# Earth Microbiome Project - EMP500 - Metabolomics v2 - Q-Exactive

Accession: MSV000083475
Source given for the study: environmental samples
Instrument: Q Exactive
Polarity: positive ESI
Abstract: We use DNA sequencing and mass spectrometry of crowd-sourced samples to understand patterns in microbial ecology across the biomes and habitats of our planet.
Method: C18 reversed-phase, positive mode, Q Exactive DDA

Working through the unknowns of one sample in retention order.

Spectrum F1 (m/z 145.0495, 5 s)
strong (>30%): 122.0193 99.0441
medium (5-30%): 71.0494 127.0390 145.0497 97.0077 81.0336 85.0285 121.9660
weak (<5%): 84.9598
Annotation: The ion is C6H9O4+. (p = 0.99).
Peaks:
  145.0497 C6H9O4+ precursor
  127.0390 C6H7O3+ (H2O lost)
  99.0441 C5H7O2+ (CH2O2 lost)
  85.0285 C4H5O2+ (C2H4O2 lost)
  81.0336 C5H5O+ (CH2O2 + H2O lost)
  71.0494 C4H7O+ (C2H2O3 lost)

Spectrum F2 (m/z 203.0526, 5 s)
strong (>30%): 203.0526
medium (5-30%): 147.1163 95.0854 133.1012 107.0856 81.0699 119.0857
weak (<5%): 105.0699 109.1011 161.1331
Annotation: Best ion formula, uncertain: C6H12NaO6+. This scan alone may not settle the call.

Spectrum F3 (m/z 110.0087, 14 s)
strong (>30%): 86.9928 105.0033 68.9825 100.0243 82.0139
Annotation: Reads as magnesium adduct ion (MgC3H4NO2+). (p = 0.97)

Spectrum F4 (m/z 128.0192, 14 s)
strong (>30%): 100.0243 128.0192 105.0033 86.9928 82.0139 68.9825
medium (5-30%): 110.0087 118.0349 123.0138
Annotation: Reads as magnesium adduct ion (MgC3H6NO3+). (p = 0.73)

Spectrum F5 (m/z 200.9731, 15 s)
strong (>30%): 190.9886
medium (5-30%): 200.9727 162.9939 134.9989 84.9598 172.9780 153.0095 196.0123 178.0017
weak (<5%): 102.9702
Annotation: Reads as calcium adduct ion (CaC8H3NO3+). (p = 0.93)

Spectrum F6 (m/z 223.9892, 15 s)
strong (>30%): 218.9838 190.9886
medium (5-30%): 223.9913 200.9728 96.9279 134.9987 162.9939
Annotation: Likely metal adduct ion. (p = 0.58)

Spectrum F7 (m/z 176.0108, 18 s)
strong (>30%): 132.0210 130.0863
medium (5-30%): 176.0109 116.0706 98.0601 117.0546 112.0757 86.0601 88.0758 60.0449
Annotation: The ion is C7H7KNO2+. This ion alone may not settle the call.

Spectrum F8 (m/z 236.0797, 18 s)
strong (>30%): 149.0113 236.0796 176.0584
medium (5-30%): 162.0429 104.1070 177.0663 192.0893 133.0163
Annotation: [M+K]+ of C9H15N3O2; best candidate, uncertain: Hercynine, C[N+](C)(C)C(Cc1cnc[nH]1)C(=O)[O-]. Likely class: Carboxylic acids and derivatives. This ion alone may not settle the call. (p = 0.58).
Peaks:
  236.0796 C9H15KN3O2+ precursor
  192.0893 C8H15KN3+ (CO2 lost)
  176.0584 C7H11KN3+ (C2H4O2 lost)
  162.0429 C6H9KN3+ (C3H6O2 lost)
  149.0113 C5H6KN2O+ (C4H9NO lost)
  133.0163 C5H6KN2+ (C4H9NO2 lost)
  104.1070 C5H14NO+ (C4HKN2O lost)

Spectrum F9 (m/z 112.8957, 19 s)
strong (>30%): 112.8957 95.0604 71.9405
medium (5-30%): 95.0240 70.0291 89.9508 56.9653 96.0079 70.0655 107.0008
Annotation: Unassigned.

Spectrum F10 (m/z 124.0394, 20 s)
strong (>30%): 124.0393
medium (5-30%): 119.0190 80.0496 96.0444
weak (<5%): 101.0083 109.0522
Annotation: Likely nicotinic acid, O=C(O)c1cccnc1 (C6H5NO2, [M+H]+).

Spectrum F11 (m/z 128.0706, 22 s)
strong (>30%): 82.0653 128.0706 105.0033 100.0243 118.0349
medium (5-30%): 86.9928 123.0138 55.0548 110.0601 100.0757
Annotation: Best ion formula, uncertain: C6H10NO2+.

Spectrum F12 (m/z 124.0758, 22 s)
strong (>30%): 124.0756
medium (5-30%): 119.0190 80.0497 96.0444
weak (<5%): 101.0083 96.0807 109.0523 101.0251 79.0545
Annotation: Likely formula C7H9NO ([M+H]+, ion C7H10NO+).

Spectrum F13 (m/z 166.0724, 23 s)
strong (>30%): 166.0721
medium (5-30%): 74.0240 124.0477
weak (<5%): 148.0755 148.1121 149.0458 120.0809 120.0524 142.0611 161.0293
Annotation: The ion is C6H8N5O+. This scan alone may not settle the call.

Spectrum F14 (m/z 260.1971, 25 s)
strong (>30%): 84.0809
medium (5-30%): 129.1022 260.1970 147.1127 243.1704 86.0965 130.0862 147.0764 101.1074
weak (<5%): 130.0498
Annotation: [M+H]+ of C12H25N3O3; a weak lead is H-Lys-Leu-OH, CC(C)CC(NC(=O)C(N)CCCCN)C(=O)O or something close to it. (p = 0.57).
Candidates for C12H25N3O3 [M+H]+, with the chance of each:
  57% H-Lys-Leu-OH, CC(C)CC(NC(=O)C(N)CCCCN)C(=O)O
  4% Lysyl-Isoleucine, CCC(C)C(NC(=O)C(N)CCCCN)C(=O)O
  39% not listed
Peaks:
  260.1970 C12H26N3O3+ precursor
  243.1704 C12H23N2O3+ (NH3 lost)
  147.0764 C5H11N2O3+ (C7H15N lost)
  130.0862 C6H12NO2+ (C6H14N2O lost)
  130.0498 C5H8NO3+ (C7H18N2 lost)
  129.1022 C6H13N2O+ (C6H13NO2 lost)
  101.1074 C5H13N2+ (C7H13NO3 lost)
  86.0965 C5H12N+ (C7H14N2O3 lost)
  84.0809 C5H10N+ (C7H16N2O3 lost)

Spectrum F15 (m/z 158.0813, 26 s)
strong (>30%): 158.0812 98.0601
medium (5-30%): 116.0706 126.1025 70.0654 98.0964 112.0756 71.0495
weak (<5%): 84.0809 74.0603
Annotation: Likely formula C7H11NO3 ([M+H]+, ion C7H12NO3+). (p = 0.72).
Candidates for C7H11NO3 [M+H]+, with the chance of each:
  17% N-acetylproline, CC(=O)N1CCCC1C(=O)O
  83% not listed
Peaks:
  158.0812 C7H12NO3+ precursor
  116.0706 C5H10NO2+ (C2H2O lost)
  112.0756 C6H10NO+ (CH2O2 lost)
  98.0601 C5H8NO+ (C2H4O2 lost)
  84.0809 C5H10N+ (C2H2O3 lost)
  74.0603 C3H8NO+ (C4H4O2 lost)
  71.0495 C4H7O+ (C3H5NO2 lost)
  70.0654 C4H8N+ (C3H4O3 lost)

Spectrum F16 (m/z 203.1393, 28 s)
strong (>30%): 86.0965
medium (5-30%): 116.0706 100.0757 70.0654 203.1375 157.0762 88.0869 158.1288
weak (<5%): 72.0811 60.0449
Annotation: Likely formula C9H18N2O3 ([M+H]+, ion C9H19N2O3+). (p = 0.82).
Peaks:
  203.1375 C9H19N2O3+ precursor
  116.0706 C5H10NO2+ (C4H9NO lost)
  100.0757 C5H10NO+ (C4H9NO2 lost)
  86.0965 C5H12N+ (C4H7NO3 lost)
  72.0811 C4H10N+ (C5H9NO3 lost)
  70.0654 C4H8N+ (C5H11NO3 lost)

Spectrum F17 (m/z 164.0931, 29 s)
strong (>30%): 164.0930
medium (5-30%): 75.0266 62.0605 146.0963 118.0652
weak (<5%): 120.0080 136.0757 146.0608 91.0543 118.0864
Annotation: Best ion formula, uncertain: C7H10N5+.

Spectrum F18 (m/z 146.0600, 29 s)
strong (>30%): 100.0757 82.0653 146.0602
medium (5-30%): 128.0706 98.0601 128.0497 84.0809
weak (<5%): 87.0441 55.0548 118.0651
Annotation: The ion is C9H8NO+. Possibly formed in the source.

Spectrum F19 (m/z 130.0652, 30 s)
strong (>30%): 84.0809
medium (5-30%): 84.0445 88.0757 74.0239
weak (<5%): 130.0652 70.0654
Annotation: Best ion formula, uncertain: C9H8N+. This scan alone may not settle the call. Some main peaks are unassigned, so the spectrum may be mixed.

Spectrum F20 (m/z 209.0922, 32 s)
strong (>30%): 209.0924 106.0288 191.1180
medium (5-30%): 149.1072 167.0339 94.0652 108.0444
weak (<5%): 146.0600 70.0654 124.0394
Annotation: Likely Picamilon, O=C(O)CCCNC(=O)c1cccnc1 (C10H12N2O3, [M+H]+). (p = 0.79).
Candidates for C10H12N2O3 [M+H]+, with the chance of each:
  79% Picamilon, O=C(O)CCCNC(=O)c1cccnc1
  21% not listed
Peaks:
  209.0924 C10H13N2O3+ precursor
  146.0600 C9H8NO+ (CH5NO2 lost)
  124.0394 C6H6NO2+ (C4H7NO lost)
  108.0444 C6H6NO+ (piece *C(=O)c1cccnc1)
  106.0288 C6H4NO+ (piece *C(=O)c1cccnc1)
  94.0652 C6H8N+ (C4H5NO3 lost)
  70.0654 C4H8N+ (C6H5NO3 lost)

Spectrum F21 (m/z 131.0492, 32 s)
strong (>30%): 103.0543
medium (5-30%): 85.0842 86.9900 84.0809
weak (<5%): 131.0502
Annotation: [M+H-H2O]+ of C9H8O2; best candidate, uncertain: Cinnamic acid, O=C(O)C=Cc1ccccc1. This scan alone may not settle the call. (p = 0.60).
Candidates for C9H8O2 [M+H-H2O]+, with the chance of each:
  60% Cinnamic acid, O=C(O)C=Cc1ccccc1
  40% not listed
Peaks:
  131.0502 C9H7O+ precursor
  103.0543 C8H7+ (CO lost)

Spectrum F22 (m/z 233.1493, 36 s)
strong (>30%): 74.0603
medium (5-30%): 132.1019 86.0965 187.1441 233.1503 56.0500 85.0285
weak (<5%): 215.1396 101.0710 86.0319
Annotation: Likely formula C10H20N2O4 ([M+H]+, ion C10H21N2O4+). Likely class: Carboxylic acids and derivatives. (p = 0.99).
Candidates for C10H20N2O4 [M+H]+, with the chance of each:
  30% Threonylleucine, CC(C)CC(NC(=O)C(N)C(C)O)C(=O)O
  10% Thr-Ile, CCC(C)C(NC(=O)C(N)C(C)O)C(=O)O
  60% not listed
Peaks:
  233.1503 C10H21N2O4+ precursor
  215.1396 C10H19N2O3+ (H2O lost)
  187.1441 C9H19N2O2+ (CH2O2 lost)
  132.1019 C6H14NO2+ (C4H7NO2 lost)
  86.0965 C5H12N+ (C5H9NO4 lost)
  85.0285 C4H5O2+ (C6H16N2O2 lost)
  74.0603 C3H8NO+ (C7H13NO3 lost)
  56.0500 C3H6N+ (C7H15NO4 lost)

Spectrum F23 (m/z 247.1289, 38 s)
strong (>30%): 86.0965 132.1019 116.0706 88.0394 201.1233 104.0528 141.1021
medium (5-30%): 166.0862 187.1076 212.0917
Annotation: [M+H]+ of C10H18N2O5; a weak lead is Asp-Ile, CCC(C)C(NC(=O)C(N)CC(=O)O)C(=O)O or something close to it. Likely class: Carboxylic acids and derivatives. (p = 0.63).
Candidates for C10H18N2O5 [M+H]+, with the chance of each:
  63% Asp-Ile, CCC(C)C(NC(=O)C(N)CC(=O)O)C(=O)O
  11% aspartylleucine, CC(C)CC(NC(=O)C(N)CC(=O)O)C(=O)O
  26% not listed
Peaks:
  212.0917 C10H14NO4+ (H2O + NH3 lost)
  201.1233 C9H17N2O3+ (CH2O2 lost)
  187.1076 C8H15N2O3+ (C2H4O2 lost)
  166.0862 C9H12NO2+ (CH7NO3 lost)
  141.1021 C7H13N2O+ (C3H6O4 lost)
  132.1019 C6H14NO2+ (C4H5NO3 lost)
  116.0706 C5H10NO2+ (C5H9NO3 lost)
  88.0394 C3H6NO2+ (C7H13NO3 lost)
  86.0965 C5H12N+ (C5H7NO5 lost)

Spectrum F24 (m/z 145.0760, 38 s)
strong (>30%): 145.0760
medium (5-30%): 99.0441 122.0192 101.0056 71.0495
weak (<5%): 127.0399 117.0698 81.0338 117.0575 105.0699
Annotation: The ion is C9H9N2+. This ion alone may not settle the call.

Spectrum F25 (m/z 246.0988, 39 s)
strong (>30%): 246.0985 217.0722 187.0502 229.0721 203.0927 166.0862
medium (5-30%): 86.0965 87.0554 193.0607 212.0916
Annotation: Likely formula C11H11N5O2 ([M+H]+, ion C11H12N5O2+). (p = 0.84).
Candidates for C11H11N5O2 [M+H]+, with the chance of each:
  46% N=C1NC(=O)C(=C2CCNC(=O)c3[nH]ccc32)N1
  4% NC1=NC(C2=CCNC(=O)c3[nH]ccc32)C(=O)N1
  50% not listed
Peaks:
  246.0985 C11H12N5O2+ precursor
  229.0721 C11H9N4O2+ (NH3 lost)
  217.0722 C10H9N4O2+ (CH3N lost)
  203.0927 C10H11N4O+ (HNCO lost)
  187.0502 C10H7N2O2+ (CH5N3 lost)
  87.0554 C3H7N2O+ (C8H5N3O lost)

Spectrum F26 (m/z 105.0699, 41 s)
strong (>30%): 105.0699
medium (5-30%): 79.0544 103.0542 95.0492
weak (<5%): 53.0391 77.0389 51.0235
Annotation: The ion is C8H9+.

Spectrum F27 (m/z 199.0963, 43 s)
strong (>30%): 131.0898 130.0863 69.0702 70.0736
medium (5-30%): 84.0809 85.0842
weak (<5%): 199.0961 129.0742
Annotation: Small ions: 130.0863 C6H12NO2+, 69.0702 C5H9+.

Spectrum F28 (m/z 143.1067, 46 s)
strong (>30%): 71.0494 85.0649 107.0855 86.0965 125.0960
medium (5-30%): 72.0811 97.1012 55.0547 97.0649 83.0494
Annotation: Mass differences fit H2O to 125.0960, 2 H2O to 107.0855, CH2O2 to 97.1012, C2H6O to 97.0649. Small ions: 125.0960 C8H13O+, 97.1012 C7H13+, 97.0649 C6H9O+, 86.0965 C5H12N+, 85.0649 C5H9O+, 83.0494 C5H7O+, 72.0811 C4H10N+, 71.0494 C4H7O+, 55.0547 C4H7+. Possible markers: 86.0965 (leucine or isoleucine immonium).

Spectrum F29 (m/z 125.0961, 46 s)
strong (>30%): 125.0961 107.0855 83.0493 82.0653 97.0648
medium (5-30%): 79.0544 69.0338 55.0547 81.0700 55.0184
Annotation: Likely formula C8H12O ([M+H]+, ion C8H13O+). (p = 0.82).
Candidates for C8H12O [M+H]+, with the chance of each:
  29% 3,6-dimethylcyclohex-3-en-1-one, CC1=CCC(C)C(=O)C1
  11% 3-methyl-2-methylidenecyclohexan-1-one, C=C1C(=O)CCCC1C
  5% 3,4-dimethylcyclohex-2-en-1-one, CC1=CC(=O)CCC1C
  4% 3,5-Dimethyl-2-cyclohexen-1-one, CC1=CC(=O)CC(C)C1
  51% not listed
Peaks:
  125.0961 C8H13O+ precursor
  107.0855 C8H11+ (H2O lost)
  97.0648 C6H9O+ (C2H4 lost)
  83.0493 C5H7O+ (C3H6 lost)
  81.0700 C6H9+ (C2H4O lost)
  79.0544 C6H7+ (C2H6O lost)
  69.0338 C4H5O+ (C4H8 lost)
  55.0547 C4H7+ (C4H6O lost)
  55.0184 C3H3O+ (C5H10 lost)

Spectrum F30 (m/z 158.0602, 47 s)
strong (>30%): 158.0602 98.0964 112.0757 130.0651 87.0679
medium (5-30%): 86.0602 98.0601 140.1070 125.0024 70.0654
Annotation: Best ion formula, uncertain: C10H8NO+. This scan alone may not settle the call.

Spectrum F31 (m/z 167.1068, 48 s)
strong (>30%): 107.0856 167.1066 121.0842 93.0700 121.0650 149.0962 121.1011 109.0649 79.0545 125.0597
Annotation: Mass differences fit H2O to 149.0962, C3H6 to 125.0597, C2H6O to 121.0650, C2H4O2 to 107.0856. Small ions: 149.0962 C10H13O+, 125.0597 C7H9O2+, 121.0650 C8H9O+, 109.0649 C7H9O+, 107.0856 C8H11+, 93.0700 C7H9+, 79.0545 C6H7+.

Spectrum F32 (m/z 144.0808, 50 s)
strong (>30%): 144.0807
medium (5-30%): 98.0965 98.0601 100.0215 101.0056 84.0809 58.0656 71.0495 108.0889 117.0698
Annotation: Best ion formula, uncertain: C10H10N+. This scan alone may not settle the call.

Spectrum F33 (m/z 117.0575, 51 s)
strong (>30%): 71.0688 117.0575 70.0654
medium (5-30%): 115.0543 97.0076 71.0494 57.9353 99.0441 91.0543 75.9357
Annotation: No confident match or formula.

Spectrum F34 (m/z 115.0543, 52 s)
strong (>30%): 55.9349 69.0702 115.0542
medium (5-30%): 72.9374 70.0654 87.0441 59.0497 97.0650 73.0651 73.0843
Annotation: Likely inorganic or metal-containing ion. This scan alone may not settle the call. (p = 0.78)
